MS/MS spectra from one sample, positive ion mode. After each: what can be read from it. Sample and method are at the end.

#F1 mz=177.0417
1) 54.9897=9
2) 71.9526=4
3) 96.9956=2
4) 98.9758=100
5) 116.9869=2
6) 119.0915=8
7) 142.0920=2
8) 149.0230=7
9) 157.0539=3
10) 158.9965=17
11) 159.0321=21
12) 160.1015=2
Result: Likely metal adduct ion. Eluted at 18.3 min.

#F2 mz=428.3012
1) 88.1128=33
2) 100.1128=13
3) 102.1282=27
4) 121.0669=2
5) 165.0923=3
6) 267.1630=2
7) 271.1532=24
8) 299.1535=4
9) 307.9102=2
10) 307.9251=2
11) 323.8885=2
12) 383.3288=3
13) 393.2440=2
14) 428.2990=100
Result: Fragments with one fitting formula: 102.1282 C6H16N+, 100.1128 C6H14N+, 88.1128 C5H14N+. Candidate ion formulas, none certain: C23H42NO6+, score 0.10. Eluted at 19.8 min.

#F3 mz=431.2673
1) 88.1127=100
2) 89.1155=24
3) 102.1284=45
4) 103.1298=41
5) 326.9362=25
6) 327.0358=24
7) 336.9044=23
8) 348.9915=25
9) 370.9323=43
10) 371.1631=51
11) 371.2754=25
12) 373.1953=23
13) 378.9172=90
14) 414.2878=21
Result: Fragments with one fitting formula: 102.1284 C6H16N+, 88.1127 C5H14N+. Eluted at 15.7 min.

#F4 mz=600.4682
1) 89.0610=2
2) 133.0859=4 [C6H13O3+]
3) 177.1108=2
4) 209.0798=2 [C11H13O4+]
5) 221.0858=1
6) 283.0976=2
7) 355.0717=3
8) 383.3144=11
9) 415.2527=21 [C18H39O10+ (loss of C12H27N)]
10) 439.3771=6 [C27H51O4+ (loss of C3H15NO6)]
11) 505.1557=9
12) 518.3186=1
13) 583.4429=5 [C30H63O10+ (loss of NH3)]
14) 600.4654=100 [C30H66NO10+ (precursor)]
Result: Likely Polidocanol, CCCCCCCCCCCCOCCOCCOCCOCCOCCOCCOCCOCCOCCO or a close isomer (C30H62O10, [M+NH4]+). Eluted at 14.0 min.
Chance of each structure for C30H62O10 [M+NH4]+: 0.30 Polidocanol, CCCCCCCCCCCCOCCOCCOCCOCCOCCOCCOCCOCCOCCO; 0.04 CCCCCCCCCCC(C)OCCOCCOCCOCCOCCOCCOCCOCCOCCO (in silico); 0.66 none of these

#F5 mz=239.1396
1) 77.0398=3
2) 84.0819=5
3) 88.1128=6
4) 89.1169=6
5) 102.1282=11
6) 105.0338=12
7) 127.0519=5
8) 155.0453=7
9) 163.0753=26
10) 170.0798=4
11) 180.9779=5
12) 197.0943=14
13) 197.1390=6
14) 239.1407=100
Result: Neutral losses: C3H6 to 197.0943. Fragments with one fitting formula: 102.1282 C6H16N+, 88.1128 C5H14N+, 84.0819 C5H10N+. Eluted at 12.9 min.

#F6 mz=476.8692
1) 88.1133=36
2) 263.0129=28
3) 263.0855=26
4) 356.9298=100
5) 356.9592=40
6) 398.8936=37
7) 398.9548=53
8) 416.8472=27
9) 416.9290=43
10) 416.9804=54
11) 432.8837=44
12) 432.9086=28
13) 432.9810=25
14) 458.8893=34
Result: Neutral losses: CO2 to 432.8837. Eluted at 16.4 min.

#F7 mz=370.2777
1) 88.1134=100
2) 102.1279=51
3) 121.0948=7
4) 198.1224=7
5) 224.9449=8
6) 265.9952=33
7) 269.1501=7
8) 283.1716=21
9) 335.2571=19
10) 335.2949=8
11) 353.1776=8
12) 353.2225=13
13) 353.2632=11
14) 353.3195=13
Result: Fragments with one fitting formula: 102.1279 C6H16N+. Eluted at 14.6 min.

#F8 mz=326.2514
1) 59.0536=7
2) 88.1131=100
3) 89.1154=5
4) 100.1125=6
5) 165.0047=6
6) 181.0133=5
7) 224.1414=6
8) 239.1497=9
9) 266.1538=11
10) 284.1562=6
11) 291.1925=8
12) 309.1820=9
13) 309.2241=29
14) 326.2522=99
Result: Fragments with one fitting formula: 100.1125 C6H14N+, 88.1131 C5H14N+. Eluted at 19.3 min.

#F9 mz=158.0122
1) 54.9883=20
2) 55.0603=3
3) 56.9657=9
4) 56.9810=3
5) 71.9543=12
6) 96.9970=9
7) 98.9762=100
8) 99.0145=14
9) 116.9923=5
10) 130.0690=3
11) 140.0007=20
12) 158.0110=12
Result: Likely inorganic or metal-containing ion. Eluted at 18.0 min.

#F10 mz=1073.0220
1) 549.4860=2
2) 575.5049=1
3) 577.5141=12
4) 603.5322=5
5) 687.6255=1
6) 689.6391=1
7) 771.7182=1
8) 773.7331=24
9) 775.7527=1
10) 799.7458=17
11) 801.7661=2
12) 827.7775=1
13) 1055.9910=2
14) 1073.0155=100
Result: Composition C69H134NO6+; not identified further. Eluted at 12.5 min.

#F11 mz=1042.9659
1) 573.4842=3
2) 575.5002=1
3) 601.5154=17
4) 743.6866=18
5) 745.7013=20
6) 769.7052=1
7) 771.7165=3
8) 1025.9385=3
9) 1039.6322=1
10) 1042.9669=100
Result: Composition C67H128NO6+; not identified further. A better scan would help confirm this. Eluted at 11.9 min.

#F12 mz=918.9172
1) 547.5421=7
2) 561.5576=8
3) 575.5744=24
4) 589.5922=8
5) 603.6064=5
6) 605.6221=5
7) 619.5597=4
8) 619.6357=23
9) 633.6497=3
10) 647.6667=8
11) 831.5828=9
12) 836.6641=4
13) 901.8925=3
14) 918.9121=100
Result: Neutral losses: NH3 to 901.8925. Eluted at 12.3 min.

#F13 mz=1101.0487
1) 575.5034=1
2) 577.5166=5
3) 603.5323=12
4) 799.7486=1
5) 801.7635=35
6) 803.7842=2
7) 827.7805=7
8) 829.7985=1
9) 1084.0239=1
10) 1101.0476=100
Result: Composition C71H138NO6+; not identified further. A better scan would help confirm this. Eluted at 13.1 min.

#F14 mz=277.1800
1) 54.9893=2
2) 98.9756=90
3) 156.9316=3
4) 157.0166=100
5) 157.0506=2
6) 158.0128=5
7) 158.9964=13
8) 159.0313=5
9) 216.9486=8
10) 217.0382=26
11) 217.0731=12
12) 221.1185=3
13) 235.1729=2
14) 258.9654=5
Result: Probably not a sample metabolite as such: calcium adduct ion, CaC11H29N2O3+. Eluted at 18.9 min.

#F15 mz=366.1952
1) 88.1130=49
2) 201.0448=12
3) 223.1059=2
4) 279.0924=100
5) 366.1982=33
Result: Candidate ion formulas, none certain: C25H24N3+, score 0.74. If C25H24N3+: fragment formulas: 279.0924 C20H11N2+, 88.1130 C5H14N+. Eluted at 16.6 min.

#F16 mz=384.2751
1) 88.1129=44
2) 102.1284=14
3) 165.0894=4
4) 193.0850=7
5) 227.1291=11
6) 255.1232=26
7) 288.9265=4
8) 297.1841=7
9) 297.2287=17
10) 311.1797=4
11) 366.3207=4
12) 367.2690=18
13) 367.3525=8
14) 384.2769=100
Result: Fragments with one fitting formula: 102.1284 C6H16N+, 88.1129 C5H14N+. Eluted at 15.0 min.

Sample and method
Sample origin: Mus musculus
Genotype: db/db
Health: diabetic
Enos background: +/+
Material: sciatic nerve
Data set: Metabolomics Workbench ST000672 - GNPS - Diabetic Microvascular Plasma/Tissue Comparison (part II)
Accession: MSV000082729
